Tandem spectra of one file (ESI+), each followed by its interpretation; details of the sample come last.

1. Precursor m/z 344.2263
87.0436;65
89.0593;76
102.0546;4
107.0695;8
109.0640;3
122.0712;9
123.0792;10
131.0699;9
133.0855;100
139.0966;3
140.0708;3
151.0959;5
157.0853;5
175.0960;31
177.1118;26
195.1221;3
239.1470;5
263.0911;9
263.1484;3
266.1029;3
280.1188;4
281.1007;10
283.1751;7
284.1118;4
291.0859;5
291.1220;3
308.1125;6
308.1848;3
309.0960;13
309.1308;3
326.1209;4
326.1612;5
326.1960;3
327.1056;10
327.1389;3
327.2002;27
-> [M+NH4]+ of C14H30O8; best candidate, uncertain: heptaethylene glycol, OCCOCCOCCOCCOCCOCCOCCO. Eluted at 165 s.
Candidates for C14H30O8 [M+NH4]+, with the chance of each: 0.55 heptaethylene glycol, OCCOCCOCCOCCOCCOCCOCCO | 0.45 something else

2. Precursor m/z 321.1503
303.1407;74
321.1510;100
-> Ranked ion formulas (unconfirmed): C18H25O3S+ (score 0.89, explains 67%). The first would be C18H24O3S as [M+H]+. Precursor loses H2O to 303.1407. Eluted at 168 s.

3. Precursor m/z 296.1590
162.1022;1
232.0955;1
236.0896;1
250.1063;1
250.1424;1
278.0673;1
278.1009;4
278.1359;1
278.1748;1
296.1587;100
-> Ion formula probably C14H22N3O4+. This ion alone may not settle the call. Eluted at 168 s.

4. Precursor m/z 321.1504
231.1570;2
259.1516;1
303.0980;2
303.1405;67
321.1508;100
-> Ranked ion formulas (unconfirmed): C18H25O3S+ (score 0.24, explains 54%). Precursor loses H2O to 303.1405. Eluted at 169 s.

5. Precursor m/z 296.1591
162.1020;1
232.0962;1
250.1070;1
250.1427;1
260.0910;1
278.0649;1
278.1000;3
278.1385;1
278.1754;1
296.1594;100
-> Ion formula probably C14H22N3O4+. This ion alone may not settle the call. Eluted at 170 s.

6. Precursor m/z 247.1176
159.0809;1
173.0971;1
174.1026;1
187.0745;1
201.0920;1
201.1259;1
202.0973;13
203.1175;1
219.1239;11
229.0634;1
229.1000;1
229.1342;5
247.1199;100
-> Precursor loses CO to 219.1239, CH3NO to 202.0973. Eluted at 173 s.

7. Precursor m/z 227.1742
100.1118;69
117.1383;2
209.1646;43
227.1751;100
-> Peaks explained: 209.1646 C12H21N2O+, 100.1118 C6H14N+. [M+H]+ of C12H22N2O2; best candidate, uncertain: 1,8-diazacyclotetradecane-2,7-dione, O=C1CCCCC(=O)NCCCCCCN1. Eluted at 174 s.
Candidates for C12H22N2O2 [M+H]+, with the chance of each: 0.65 1,8-diazacyclotetradecane-2,7-dione, O=C1CCCCC(=O)NCCCCCCN1 | 0.35 something else

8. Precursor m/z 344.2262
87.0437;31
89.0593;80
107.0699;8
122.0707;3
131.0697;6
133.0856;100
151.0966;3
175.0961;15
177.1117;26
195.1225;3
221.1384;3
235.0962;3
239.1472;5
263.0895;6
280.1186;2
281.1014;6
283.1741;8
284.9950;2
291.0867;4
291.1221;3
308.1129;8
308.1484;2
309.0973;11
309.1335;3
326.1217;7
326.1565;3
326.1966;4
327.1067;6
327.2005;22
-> Fragment formulas: 327.2005 C14H31O8+, 177.1117 C8H17O4+, 175.0961 C8H15O4+, 133.0856 C6H13O3+, 89.0593 C4H9O2+, 87.0437 C4H7O2+. [M+NH4]+ of C14H30O8; best candidate, uncertain: heptaethylene glycol, OCCOCCOCCOCCOCCOCCOCCO. Eluted at 176 s.
Candidates for C14H30O8 [M+NH4]+, with the chance of each: 0.55 heptaethylene glycol, OCCOCCOCCOCCOCCOCCOCCO | 0.45 something else

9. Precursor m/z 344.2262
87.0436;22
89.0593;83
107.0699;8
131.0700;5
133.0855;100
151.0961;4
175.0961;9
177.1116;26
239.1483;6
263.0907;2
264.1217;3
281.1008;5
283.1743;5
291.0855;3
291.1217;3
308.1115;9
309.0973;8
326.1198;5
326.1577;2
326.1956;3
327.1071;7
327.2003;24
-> Main product ions: 177.1116 C8H17O4+, 133.0855 C6H13O3+, 89.0593 C4H9O2+. Likely heptaethylene glycol, OCCOCCOCCOCCOCCOCCOCCO or a close isomer (C14H30O8, [M+NH4]+). Eluted at 177 s.
Candidates for C14H30O8 [M+NH4]+, with the chance of each: 0.31 heptaethylene glycol, OCCOCCOCCOCCOCCOCCOCCO | 0.69 something else

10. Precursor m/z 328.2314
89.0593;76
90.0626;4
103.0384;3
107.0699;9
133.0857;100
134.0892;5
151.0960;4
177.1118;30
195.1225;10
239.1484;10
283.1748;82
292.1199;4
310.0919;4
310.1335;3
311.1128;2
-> Main product ions: 283.1748 C12H27O7+, 239.1484 C10H23O6+, 195.1225 C8H19O5+, 177.1118 C8H17O4+, 133.0857 C6H13O3+, 89.0593 C4H9O2+. [M+NH4]+ of C14H30O7; best candidate, uncertain: CCOCCOCCOCCOCCOCCOCCO. Likely class: Organooxygen compounds. Eluted at 179 s.
Candidates for C14H30O7 [M+NH4]+, with the chance of each: 0.62 CCOCCOCCOCCOCCOCCOCCO | 0.38 something else

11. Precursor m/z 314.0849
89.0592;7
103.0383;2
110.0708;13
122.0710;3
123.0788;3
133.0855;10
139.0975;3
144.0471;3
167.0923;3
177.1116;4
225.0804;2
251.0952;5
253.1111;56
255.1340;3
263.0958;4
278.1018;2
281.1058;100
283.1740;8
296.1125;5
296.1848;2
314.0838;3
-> Small ions: 133.0855 C6H13O3+, 110.0708 C5H8N3+, 89.0592 C4H9O2+. Eluted at 180 s.

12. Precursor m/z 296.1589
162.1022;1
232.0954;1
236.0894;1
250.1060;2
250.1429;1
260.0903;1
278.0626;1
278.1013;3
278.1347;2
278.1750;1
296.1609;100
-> Ion formula probably C14H22N3O4+. This ion alone may not settle the call. Eluted at 180 s.

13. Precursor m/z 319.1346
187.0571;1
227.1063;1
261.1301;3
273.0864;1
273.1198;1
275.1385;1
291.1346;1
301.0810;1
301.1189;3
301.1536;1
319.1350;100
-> Likely calcium adduct ion: CaC12H27N2O3S+. Eluted at 182 s.

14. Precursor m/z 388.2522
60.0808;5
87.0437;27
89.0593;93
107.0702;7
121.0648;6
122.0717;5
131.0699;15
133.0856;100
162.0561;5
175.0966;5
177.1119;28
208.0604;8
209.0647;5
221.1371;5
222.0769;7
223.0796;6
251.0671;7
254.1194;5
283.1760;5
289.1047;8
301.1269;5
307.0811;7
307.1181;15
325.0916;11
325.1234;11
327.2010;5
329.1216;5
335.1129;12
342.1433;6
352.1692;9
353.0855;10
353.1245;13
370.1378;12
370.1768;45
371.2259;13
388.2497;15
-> Peaks explained: 177.1119 C8H17O4+, 133.0856 C6H13O3+, 89.0593 C4H9O2+. Likely Octaethylene glycol, OCCOCCOCCOCCOCCOCCOCCOCCO or a close isomer (C16H34O9, [M+NH4]+). Eluted at 185 s.
Candidates for C16H34O9 [M+NH4]+, with the chance of each: 0.40 Octaethylene glycol, OCCOCCOCCOCCOCCOCCOCCOCCO | 0.60 something else

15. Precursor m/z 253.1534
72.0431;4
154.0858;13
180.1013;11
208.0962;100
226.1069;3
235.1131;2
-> Main product ions: 208.0962 C11H14NO3+, 180.1013 C10H14NO2+, 154.0858 C8H12NO2+. C13H21N2O3+; most likely C13H20N2O3 as [M+H]+. No structure assigned. Eluted at 187 s.
Candidates for C13H20N2O3 [M+H]+, with the chance of each: 0.06 COc1ccc(OC(=O)N(C)C)c(CN(C)C)c1 | 0.04 COc1ccc(CN(C)C)c(OC(=O)N(C)C)c1 | 0.90 something else

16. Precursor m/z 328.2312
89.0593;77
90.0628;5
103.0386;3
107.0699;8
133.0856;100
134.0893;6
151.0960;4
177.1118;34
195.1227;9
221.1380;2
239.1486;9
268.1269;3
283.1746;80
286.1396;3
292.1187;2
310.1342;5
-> Peaks explained: 283.1746 C12H27O7+, 177.1118 C8H17O4+, 133.0856 C6H13O3+, 89.0593 C4H9O2+. [M+NH4]+ of C14H30O7; best candidate, uncertain: CCOCCOCCOCCOCCOCCOCCO. Likely class: Organooxygen compounds. Eluted at 189 s.
Candidates for C14H30O7 [M+NH4]+, with the chance of each: 0.62 CCOCCOCCOCCOCCOCCOCCO | 0.38 something else

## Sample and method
Source given for the study: environmental samples
MS platform: LTQ Orbitrap Elite
Material: bulk seawater dissolved organic matter
Extract: solid phase extraction, PPL 200 mg
Study: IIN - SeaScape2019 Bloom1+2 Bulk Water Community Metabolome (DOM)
